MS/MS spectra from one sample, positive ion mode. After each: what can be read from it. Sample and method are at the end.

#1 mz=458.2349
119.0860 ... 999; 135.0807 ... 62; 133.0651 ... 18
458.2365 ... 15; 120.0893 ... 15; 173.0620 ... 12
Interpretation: Small ions: 135.0807 C9H11O+, 119.0860 C9H11+. No formula scored well. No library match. Observed at 1.1 min. Energy setting: 27.5.

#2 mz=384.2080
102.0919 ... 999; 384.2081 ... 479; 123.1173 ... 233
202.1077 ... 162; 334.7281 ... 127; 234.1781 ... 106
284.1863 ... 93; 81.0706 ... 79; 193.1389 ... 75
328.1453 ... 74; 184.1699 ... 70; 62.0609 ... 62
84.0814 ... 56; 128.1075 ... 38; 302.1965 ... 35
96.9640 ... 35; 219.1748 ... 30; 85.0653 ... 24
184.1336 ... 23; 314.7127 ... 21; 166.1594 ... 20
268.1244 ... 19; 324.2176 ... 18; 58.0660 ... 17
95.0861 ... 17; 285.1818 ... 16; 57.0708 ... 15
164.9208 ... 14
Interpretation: Ion formula C18H32NaO7+; adduct and structure open. The selected precursor is its M+1 isotope peak. Observed at 1.1 min. Energy setting: 27.5.

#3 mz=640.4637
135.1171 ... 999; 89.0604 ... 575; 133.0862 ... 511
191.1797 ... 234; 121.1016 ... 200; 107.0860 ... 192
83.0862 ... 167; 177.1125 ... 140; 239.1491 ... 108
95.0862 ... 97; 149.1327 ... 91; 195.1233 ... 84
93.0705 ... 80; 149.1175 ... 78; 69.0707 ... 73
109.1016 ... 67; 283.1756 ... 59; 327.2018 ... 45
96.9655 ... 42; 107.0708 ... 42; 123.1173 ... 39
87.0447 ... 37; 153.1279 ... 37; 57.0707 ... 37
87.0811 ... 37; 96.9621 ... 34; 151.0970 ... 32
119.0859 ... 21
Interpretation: Tentative composition C32H66NO11+. This spectrum alone may not be enough to confirm it. Estimated probability 0.79. Observed at 1.2 min. Energy setting: 27.5.
Fragment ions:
69.0707: C5H9+
83.0862: C6H11+
89.0604: C4H9O2+
93.0705: C7H9+
95.0862: C7H11+
107.0708: C4H11O3+
107.0860: C8H11+
109.1016: C8H13+
121.1016: C9H13+
133.0862: C6H13O3+
135.1171: C10H15+
149.1175: C7H17O3+
149.1327: C11H17+
177.1125: C8H17O4+
191.1797: C14H23+
195.1233: C8H19O5+
239.1491: C10H23O6+
283.1756: C12H27O7+
327.2018: C14H31O8+

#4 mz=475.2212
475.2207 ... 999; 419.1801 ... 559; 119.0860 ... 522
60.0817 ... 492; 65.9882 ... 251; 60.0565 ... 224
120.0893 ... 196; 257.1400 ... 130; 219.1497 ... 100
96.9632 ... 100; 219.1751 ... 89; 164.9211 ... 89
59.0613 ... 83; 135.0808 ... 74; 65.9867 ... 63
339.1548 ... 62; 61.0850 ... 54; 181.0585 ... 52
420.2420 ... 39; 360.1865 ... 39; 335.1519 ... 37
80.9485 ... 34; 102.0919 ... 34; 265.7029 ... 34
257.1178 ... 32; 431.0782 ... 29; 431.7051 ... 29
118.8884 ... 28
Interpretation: Ion C23H36KN2O6+, likely [M+K]+ of C23H36N2O6; structure open. Another ion of the same compound would help confirm this. Estimated probability 0.81. Observed at 1.1 min. Energy setting: 27.5.
Fragment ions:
59.0613: C2H7N2+
60.0817: C3H10N+
102.0919: C5H12NO+
119.0860: C9H11+
135.0808: C9H11O+
219.1497: C13H19N2O+
219.1751: C15H23O+
257.1178: C16H17O3+
257.1400: C13H21O5+
475.2207: precursor

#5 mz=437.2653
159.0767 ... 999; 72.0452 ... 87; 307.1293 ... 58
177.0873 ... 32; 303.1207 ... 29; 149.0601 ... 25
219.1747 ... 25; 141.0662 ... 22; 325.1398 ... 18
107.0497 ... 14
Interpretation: Ion C23H37N2O6+, likely [M+H]+ of C23H36N2O6; structure open. Estimated probability 0.87. The spectrum may be mixed. Observed at 1.1 min. Energy setting: 27.5.
Fragment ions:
72.0452: C3H6NO+
159.0767: C6H11N2O3+
307.1293: C15H19N2O5+
Possible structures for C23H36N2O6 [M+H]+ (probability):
CC(C)(C)c1cc(CCC(=O)OCCNC(=O)C(=O)NCCO)cc(C(C)(C)C)c1O (in silico) 0.20
none of these 0.80

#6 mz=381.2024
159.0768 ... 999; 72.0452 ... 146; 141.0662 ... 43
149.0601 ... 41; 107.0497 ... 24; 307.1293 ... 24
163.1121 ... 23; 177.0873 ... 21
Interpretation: Ion C19H29N2O6+, likely [M+H]+ of C19H28N2O6; structure open. Estimated probability 0.77. Observed at 1.1 min. Energy setting: 27.5.
Fragment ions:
72.0452: C3H6NO+
141.0662: C6H9N2O2+
149.0601: C9H9O2+
159.0768: C6H11N2O3+

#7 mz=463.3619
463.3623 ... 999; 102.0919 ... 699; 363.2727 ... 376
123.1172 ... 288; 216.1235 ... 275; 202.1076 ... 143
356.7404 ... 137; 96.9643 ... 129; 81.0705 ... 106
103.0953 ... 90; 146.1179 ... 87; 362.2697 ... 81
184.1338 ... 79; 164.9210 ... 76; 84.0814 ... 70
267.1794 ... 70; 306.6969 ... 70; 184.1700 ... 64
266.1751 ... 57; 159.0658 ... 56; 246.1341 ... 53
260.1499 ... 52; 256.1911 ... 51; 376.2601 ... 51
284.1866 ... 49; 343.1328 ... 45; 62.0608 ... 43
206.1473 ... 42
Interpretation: Ion C28H48NO4+, likely [M+H]+ of C28H47NO4; structure open. The selected precursor is its M+1 isotope peak. Estimated probability 0.92. Observed at 1.1 min. Energy setting: 27.5.

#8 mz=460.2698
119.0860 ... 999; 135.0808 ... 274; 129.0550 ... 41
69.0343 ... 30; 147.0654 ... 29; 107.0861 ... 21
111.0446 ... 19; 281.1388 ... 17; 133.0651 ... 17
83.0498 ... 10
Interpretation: Formula candidates: C26H38NO6+, score 0.85. If C26H38NO6+: peaks explained: 135.0808 C9H11O+, 129.0550 C6H9O3+, 119.0860 C9H11+. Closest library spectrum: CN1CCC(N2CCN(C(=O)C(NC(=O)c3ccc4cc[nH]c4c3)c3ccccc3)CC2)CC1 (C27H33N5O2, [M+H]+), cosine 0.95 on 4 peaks; too weak to name it. Observed at 1.1 min. Energy setting: 27.5.

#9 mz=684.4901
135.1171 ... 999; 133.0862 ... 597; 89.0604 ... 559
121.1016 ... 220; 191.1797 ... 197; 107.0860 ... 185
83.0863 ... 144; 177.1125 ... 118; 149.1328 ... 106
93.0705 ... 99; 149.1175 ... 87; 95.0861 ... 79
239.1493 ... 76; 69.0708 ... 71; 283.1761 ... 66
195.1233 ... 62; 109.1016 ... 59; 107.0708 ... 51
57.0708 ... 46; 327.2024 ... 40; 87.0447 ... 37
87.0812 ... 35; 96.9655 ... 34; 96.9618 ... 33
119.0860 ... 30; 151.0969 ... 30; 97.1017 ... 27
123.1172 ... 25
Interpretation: Ion C34H70NO12+, likely [M+NH4]+ of C34H66O12; structure open. Estimated probability 0.70. Observed at 1.2 min. Energy setting: 27.5.
Fragment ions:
57.0708: C4H9+
69.0708: C5H9+
83.0863: C6H11+
89.0604: C4H9O2+
93.0705: C7H9+
95.0861: C7H11+
107.0708: C4H11O3+
107.0860: C8H11+
109.1016: C8H13+
121.1016: C9H13+
133.0862: C6H13O3+
135.1171: C10H15+
149.1175: C7H17O3+
149.1328: C11H17+
177.1125: C8H17O4+
191.1797: C14H23+
195.1233: C8H19O5+
239.1493: C10H23O6+
283.1761: C12H27O7+
327.2024: C14H31O8+
Possible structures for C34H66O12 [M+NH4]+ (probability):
CC(C)CC(C)(C#CC(C)(CC(C)C)OCCOCCOCCOCCOCCO)OCCOCCOCCOCCOCCO 0.35
none of these 0.65

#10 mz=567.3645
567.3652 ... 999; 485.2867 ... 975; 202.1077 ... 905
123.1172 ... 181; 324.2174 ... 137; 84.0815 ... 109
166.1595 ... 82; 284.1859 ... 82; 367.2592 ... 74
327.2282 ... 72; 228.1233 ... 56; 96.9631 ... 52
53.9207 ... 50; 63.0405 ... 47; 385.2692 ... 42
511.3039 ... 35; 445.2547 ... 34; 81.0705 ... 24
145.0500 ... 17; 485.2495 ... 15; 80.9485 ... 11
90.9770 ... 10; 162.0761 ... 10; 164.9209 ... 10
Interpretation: Ion C30H51N2O8+, likely [M+H]+ of C30H50N2O8; structure open. Estimated probability 0.74. Observed at 1.2 min. Energy setting: 27.5.
Fragment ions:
84.0815: C5H10N+
123.1172: C9H15+
166.1595: C11H20N+
202.1077: C9H16NO4+
228.1233: C11H18NO4+
284.1859: C15H26NO4+
324.2174: C18H30NO4+
327.2282: C17H31N2O4+
367.2592: C20H35N2O4+
485.2867: C24H41N2O8+
567.3652: precursor

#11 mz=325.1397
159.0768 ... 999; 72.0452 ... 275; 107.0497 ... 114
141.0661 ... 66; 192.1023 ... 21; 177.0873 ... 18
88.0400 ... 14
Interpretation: Ion C15H21N2O6+, likely [M+H]+ of C15H20N2O6; structure open. Estimated probability 0.85. Observed at 1.1 min. Energy setting: 27.5.
Fragment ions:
72.0452: C3H6NO+
107.0497: C7H7O+
141.0661: C6H9N2O2+
159.0768: C6H11N2O3+

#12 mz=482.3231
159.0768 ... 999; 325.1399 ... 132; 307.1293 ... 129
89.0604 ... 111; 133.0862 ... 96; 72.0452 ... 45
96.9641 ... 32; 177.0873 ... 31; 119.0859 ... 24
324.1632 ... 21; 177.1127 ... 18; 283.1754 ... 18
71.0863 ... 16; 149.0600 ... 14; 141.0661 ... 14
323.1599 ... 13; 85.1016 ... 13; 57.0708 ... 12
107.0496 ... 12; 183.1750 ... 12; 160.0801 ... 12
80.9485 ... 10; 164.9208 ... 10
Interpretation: Formula candidates: C25H44N3O6+, score 0.60. The first would be C25H43N3O6 as [M+H]+. If C25H44N3O6+: peaks explained: 325.1399 C15H21N2O6+, 159.0768 C6H11N2O3+, 72.0452 C3H6NO+. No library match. Observed at 1.1 min. Energy setting: 27.5.

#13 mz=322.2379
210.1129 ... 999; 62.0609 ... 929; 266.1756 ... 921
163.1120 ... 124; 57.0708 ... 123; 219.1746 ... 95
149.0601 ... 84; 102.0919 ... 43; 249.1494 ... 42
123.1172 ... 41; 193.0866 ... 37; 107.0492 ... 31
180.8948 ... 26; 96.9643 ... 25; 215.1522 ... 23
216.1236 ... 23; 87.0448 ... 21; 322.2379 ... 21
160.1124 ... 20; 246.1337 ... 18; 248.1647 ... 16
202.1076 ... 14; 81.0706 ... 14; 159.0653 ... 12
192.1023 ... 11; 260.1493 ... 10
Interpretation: Tentatively CC(C)(C)c1cc(CCC(=O)NCCO)cc(C(C)(C)C)c1O or a related isomer (C19H31NO3, [M+H]+). Estimated probability 0.51. Observed at 1.1 min. Energy setting: 27.5.
Fragment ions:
57.0708: C4H9+
62.0609: C2H8NO+
102.0919: C5H12NO+
123.1172: C9H15+
149.0601: C9H9O2+
163.1120: C11H15O+
210.1129: C11H16NO3+
219.1746: C15H23O+
249.1494: C15H21O3+
266.1756: C15H24NO3+
322.2379: precursor
Possible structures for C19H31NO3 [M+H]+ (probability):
CC(C)(C)c1cc(CCC(=O)NCCO)cc(C(C)(C)C)c1O 0.40
CC(C)(C)c1cc(CCC(=O)OCCN)cc(C(C)(C)C)c1O (in silico) 0.05
none of these 0.55

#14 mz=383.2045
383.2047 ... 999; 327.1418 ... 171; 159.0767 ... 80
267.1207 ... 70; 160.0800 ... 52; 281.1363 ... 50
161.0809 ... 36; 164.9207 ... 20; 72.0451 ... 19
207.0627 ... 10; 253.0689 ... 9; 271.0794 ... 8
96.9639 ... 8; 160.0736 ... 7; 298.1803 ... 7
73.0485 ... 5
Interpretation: Tentatively Tributyl citrate, CCCCOC(=O)CC(O)(CC(=O)OCCCC)C(=O)OCCCC (C18H32O7, [M+Na]+). Likely class: Carboxylic acids and derivatives. Estimated probability 0.57. Observed at 1.1 min. Energy setting: 27.5.
Fragment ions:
161.0809: C7H13O4+
207.0627: C9H12NaO4+
253.0689: C10H14NaO6+
267.1207: C12H20NaO5+
271.0794: C10H16NaO7+
281.1363: C13H22NaO5+
327.1418: C14H24NaO7+
383.2047: precursor
Possible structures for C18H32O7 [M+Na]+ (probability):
Tributyl citrate, CCCCOC(=O)CC(O)(CC(=O)OCCCC)C(=O)OCCCC 0.57
tris(2-methylpropyl) 2-hydroxypropane-1,2,3-tricarboxylate, CC(C)COC(=O)CC(O)(CC(=O)OCC(C)C)C(=O)OCC(C)C 0.22
none of these 0.21

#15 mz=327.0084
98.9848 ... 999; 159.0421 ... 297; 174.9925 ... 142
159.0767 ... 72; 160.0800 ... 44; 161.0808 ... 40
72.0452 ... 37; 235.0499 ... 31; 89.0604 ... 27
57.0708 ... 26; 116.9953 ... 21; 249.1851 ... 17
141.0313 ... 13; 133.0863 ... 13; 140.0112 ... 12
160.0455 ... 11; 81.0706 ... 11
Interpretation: Tentative composition C9H19Cl3O4P+. Observed at 1.1 min. Energy setting: 27.5.

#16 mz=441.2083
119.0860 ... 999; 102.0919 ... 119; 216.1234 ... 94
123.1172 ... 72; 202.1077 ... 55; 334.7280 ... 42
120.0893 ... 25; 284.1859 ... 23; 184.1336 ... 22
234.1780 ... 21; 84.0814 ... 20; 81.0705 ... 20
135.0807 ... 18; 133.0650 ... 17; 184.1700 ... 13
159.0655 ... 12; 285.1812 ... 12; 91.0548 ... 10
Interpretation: Formula candidates: C17H33N2O11+, score 0.75. The first would be C17H32N2O11 as [M+H]+. If C17H33N2O11+: peaks explained: 216.1234 C10H18NO4+, 202.1077 C9H16NO4+, 123.1172 C9H15+, 119.0860 C9H11+, 102.0919 C5H12NO+. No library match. Observed at 1.2 min. Energy setting: 27.5.

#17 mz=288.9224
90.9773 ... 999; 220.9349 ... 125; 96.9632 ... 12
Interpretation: Likely inorganic or metal-containing ion. This scan alone may not settle the call. Estimated probability 0.78. Observed at 1.1 min. Energy setting: 27.5.

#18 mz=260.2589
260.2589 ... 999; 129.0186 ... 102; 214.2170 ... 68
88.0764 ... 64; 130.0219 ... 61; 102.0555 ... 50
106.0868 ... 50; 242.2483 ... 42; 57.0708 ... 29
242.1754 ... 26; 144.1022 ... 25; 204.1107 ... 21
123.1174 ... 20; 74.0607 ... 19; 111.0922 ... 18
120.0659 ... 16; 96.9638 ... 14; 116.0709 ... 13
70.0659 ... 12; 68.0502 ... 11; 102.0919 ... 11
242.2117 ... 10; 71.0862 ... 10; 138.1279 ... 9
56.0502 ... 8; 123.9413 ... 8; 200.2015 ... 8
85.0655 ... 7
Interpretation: Ion formula C15H34NO2+; adduct and structure open. Observed at 1.1 min. Energy setting: 27.5.

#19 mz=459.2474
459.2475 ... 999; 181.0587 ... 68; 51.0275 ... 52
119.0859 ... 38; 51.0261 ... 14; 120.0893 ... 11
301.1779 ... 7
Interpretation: Ion C23H36N2NaO6+, likely [M+Na]+ of C23H36N2O6; structure open. Estimated probability 0.78. Observed at 1.1 min. Energy setting: 27.5.
Fragment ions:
119.0859: C9H11+
181.0587: C6H10N2NaO3+
301.1779: C17H26NaO3+
459.2475: precursor

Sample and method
Organism: Homo sapiens
MS platform: Thermo Q Exactive Orbitrap
Extract: acetonitrile phase (polar lipids)
Material: adipose tissue
Clinical group: healthy
Run details: extraction phase: ACN; chromatography: Reversed phase; Thermo Accucore C18 (150 x 2.1mm,2.6um); sample source: Abdominal WAT
Study: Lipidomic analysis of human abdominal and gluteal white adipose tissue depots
